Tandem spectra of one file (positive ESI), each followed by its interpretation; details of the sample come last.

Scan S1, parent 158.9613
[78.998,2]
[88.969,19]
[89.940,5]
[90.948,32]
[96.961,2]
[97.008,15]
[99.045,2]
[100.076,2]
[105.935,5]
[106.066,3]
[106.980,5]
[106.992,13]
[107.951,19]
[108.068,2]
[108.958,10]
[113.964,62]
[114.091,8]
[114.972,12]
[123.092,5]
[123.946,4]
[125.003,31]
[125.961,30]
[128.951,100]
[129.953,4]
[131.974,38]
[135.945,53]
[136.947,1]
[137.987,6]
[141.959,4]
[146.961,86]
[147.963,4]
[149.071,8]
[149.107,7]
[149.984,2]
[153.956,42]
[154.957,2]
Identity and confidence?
Reads as inorganic or metal-containing ion. Confidence 0.80. Retention 72 s.

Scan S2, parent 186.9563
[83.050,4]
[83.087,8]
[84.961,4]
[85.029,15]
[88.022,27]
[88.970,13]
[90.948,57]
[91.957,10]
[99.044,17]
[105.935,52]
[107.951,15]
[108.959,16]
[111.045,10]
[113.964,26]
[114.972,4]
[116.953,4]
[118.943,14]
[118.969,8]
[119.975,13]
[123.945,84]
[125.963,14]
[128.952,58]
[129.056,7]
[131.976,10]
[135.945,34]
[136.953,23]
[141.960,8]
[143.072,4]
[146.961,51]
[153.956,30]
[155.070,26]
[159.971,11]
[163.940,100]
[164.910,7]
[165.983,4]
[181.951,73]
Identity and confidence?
Reads as inorganic or metal-containing ion. Confidence 0.80. Retention 76 s.

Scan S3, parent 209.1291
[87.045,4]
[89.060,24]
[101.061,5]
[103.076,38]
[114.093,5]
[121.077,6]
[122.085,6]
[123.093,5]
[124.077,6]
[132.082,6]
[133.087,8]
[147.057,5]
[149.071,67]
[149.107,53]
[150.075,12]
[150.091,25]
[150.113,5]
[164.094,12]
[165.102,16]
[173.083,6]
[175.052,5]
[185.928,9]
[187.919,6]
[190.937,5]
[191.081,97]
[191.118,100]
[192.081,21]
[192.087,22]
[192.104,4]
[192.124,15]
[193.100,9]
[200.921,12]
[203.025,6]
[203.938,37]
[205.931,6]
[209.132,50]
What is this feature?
Low-mass fragments fit 132.082 C9H10N+, 124.077 C7H10NO+, 123.093 C7H11N2+, 89.060 C4H9O2+. Commonly read as 89.060 (polyethylene glycol unit), though other structures fit. Retention 75 s.

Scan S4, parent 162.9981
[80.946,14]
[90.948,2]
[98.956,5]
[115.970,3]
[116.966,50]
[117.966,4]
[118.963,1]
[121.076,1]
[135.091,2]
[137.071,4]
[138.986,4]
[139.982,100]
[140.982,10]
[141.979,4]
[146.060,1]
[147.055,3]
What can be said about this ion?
Reads as inorganic or metal-containing ion. Confidence 0.80. Retention 74 s.

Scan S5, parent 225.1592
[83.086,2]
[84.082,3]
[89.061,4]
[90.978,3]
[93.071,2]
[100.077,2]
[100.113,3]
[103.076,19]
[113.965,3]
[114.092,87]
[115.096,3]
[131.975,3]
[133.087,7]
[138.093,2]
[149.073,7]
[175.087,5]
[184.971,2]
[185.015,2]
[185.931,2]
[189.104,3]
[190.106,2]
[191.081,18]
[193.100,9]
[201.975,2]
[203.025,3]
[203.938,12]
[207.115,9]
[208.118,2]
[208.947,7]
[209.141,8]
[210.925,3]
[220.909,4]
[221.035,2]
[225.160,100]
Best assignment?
Ion formula probably C12H21N2O2+. Confidence 0.75. Retention 72 s.

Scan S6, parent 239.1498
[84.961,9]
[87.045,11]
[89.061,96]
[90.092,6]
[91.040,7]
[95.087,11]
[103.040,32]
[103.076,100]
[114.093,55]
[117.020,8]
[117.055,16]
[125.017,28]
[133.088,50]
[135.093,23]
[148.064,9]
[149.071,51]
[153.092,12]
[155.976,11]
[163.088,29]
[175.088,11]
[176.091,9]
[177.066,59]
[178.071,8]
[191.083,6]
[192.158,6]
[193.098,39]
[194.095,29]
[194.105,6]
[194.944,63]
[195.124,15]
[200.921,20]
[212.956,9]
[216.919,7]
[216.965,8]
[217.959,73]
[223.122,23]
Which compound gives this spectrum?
Fragments: 103.076 C5H11O2+, 89.061 C4H9O2+. [M+H]+ of C10H22O6; best candidate, uncertain: pentaethylene glycol, OCCOCCOCCOCCOCCO. Much of the strong signal is not assigned to this ion. Retention 73 s.

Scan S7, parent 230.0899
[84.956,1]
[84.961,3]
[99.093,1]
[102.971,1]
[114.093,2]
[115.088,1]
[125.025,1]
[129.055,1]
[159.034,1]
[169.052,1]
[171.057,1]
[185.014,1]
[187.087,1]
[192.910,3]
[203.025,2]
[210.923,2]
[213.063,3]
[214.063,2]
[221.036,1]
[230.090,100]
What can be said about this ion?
Mass differences fit NH3 to 213.063. The ion is C10H13N3NaO2+. Another ion of the same compound would help confirm this. Retention 72 s.

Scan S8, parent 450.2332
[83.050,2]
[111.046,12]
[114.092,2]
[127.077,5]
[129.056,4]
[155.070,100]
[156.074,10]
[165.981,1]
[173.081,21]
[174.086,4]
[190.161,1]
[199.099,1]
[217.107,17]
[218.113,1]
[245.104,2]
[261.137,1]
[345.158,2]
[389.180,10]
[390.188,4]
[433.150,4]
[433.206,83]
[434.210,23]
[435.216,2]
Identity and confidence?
Mass differences fit NH3 to 433.206. [M+NH4]+ of C20H32O10, probably 1,4,7,14,17,20-hexaoxacyclohexacosane-8,13,21,26-tetrone, O=C1CCCCC(=O)OCCOCCOC(=O)CCCCC(=O)OCCOCCO1. Class: Carboxylic acids and derivatives. Confidence 0.74. Retention 74 s.
Candidates for C20H32O10 [M+NH4]+, with the chance of each: 1,4,7,14,17,20-hexaoxacyclohexacosane-8,13,21,26-tetrone, O=C1CCCCC(=O)OCCOCCOC(=O)CCCCC(=O)OCCOCCO1 74% | not listed 26%

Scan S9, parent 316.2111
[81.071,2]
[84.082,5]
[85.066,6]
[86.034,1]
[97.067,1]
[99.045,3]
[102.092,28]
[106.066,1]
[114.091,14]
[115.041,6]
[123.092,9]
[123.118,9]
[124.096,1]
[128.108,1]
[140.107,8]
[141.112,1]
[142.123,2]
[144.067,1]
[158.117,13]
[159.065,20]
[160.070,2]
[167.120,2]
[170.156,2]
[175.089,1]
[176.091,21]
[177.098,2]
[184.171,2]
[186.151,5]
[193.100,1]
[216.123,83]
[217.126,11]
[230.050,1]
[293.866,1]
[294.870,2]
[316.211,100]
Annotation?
[M+H]+ of C16H29NO5; best candidate, uncertain: COC(=O)CCC(=O)OCCN1C(C)(C)CC(O)CC1(C)C. Confidence 0.62. Retention 71 s.
Candidates for C16H29NO5 [M+H]+, with the chance of each: COC(=O)CCC(=O)OCCN1C(C)(C)CC(O)CC1(C)C 62% | C=C(CC(=O)OC)OOCCN1C(C)(C)CC(O)CC1(C)C 6% | COC(=O)CCC(=O)OCCN1C(C)(C)CCC(O)C1(C)C 3% | not listed 29%

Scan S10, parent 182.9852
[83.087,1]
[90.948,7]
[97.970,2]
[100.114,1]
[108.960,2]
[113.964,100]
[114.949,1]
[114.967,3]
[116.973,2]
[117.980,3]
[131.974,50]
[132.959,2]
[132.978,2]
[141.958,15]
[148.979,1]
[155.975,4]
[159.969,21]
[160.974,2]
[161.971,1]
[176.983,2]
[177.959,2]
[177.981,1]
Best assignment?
Reads as inorganic or metal-containing ion. Confidence 0.80. Retention 74 s.

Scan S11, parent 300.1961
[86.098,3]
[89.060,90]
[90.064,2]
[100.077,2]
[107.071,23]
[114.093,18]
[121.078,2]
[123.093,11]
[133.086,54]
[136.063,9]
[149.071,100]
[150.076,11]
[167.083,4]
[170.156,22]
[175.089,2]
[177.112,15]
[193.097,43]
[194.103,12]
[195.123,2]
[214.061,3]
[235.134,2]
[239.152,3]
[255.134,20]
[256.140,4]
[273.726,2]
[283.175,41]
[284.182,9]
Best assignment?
Low-mass fragments fit 123.093 C7H11N2+, 114.093 C6H12NO+, 107.071 C4H11O3+, 89.060 C4H9O2+. Commonly read as 89.060 (polyethylene glycol unit), though other structures fit. Retention 75 s.

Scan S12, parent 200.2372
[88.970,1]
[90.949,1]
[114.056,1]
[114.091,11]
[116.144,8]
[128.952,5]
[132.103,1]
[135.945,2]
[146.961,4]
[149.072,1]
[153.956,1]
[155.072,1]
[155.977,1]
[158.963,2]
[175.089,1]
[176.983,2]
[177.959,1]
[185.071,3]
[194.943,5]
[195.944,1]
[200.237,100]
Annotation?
Ion formula probably C13H30N+. Retention 72 s.

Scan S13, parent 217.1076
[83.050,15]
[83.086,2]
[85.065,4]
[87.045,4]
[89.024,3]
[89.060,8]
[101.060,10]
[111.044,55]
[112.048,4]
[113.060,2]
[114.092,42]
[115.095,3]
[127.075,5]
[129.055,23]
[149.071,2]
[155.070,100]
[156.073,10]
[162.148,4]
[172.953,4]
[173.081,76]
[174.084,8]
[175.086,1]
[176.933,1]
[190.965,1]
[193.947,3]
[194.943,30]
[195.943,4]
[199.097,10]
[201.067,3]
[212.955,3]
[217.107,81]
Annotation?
Ion formula probably C10H17O5+. Class: Carboxylic acids and derivatives. Confidence 0.78. Retention 75 s.

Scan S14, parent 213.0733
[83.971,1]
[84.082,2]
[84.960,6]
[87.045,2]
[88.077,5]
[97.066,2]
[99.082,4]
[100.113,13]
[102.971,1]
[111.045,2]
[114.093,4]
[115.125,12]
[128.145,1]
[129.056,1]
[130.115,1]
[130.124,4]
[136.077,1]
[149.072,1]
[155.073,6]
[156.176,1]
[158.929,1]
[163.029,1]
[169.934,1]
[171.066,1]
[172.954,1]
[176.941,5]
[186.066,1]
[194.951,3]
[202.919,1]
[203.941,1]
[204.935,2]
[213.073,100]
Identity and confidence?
Low-mass fragments fit 99.082 C6H11O+, 97.066 C6H9O+, 87.045 C4H7O2+. Retention 73 s.

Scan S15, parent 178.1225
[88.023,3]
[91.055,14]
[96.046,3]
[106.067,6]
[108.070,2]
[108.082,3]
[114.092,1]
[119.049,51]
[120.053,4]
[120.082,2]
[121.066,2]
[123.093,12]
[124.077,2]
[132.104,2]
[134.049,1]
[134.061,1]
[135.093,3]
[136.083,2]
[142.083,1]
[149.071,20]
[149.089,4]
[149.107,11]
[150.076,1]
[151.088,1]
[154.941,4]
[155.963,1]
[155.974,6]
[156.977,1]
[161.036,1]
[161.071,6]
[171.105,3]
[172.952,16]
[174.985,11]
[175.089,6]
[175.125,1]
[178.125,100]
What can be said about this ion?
Mass differences fit C3H9N to 119.049. Low-mass fragments fit 123.093 C7H11N2+, 108.082 C7H10N+, 106.067 C7H8N+, 91.055 C7H7+. Commonly read as 91.055 (benzyl or tropylium), though other structures fit. Retention 74 s.

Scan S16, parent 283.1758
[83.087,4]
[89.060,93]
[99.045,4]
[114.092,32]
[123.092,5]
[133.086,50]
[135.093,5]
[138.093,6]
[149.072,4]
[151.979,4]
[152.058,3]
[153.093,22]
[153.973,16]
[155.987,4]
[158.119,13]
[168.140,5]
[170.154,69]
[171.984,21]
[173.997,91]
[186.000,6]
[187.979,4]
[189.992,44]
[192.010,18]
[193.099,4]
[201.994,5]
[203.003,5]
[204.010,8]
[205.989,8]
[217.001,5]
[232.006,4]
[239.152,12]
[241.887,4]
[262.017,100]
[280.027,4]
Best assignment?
Main product ions: 153.093 C9H13O2+, 133.086 C6H13O3+, 89.060 C4H9O2+. The ion is C12H27O7+. Much of the strong signal is not assigned to this ion. Retention 73 s.

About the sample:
Sample origin: Homo sapiens
Mass spectrometer: Q Exactive
Study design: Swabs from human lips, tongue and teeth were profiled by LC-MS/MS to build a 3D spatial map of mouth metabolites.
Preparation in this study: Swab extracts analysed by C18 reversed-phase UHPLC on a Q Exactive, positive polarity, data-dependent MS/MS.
Material: mouth swab
Method: C18 RP-UHPLC, Q Exactive, positive mode
Project: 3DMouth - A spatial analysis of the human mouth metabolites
